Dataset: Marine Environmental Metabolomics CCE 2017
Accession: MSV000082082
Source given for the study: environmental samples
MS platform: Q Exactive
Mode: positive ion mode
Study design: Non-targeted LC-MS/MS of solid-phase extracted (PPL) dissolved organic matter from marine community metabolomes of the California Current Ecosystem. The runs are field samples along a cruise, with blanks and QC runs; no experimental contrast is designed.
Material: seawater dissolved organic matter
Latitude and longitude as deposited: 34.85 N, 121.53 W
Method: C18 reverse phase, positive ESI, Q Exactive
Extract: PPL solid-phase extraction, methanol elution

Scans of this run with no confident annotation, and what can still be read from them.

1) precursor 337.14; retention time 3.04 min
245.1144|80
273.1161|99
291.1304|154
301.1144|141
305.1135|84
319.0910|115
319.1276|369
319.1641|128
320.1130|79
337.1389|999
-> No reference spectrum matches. Formula: undetermined.

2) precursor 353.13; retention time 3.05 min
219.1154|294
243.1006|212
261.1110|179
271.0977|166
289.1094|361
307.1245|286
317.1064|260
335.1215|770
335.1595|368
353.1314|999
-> Likely calcium adduct ion: CaC16H26N2O2Cl+.

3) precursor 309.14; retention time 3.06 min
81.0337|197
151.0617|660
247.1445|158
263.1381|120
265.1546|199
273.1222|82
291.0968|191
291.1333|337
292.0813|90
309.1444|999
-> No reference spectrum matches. Formula: undetermined. Low-mass fragments fit 151.0617 C6H7N4O+, 81.0337 C5H5O+.
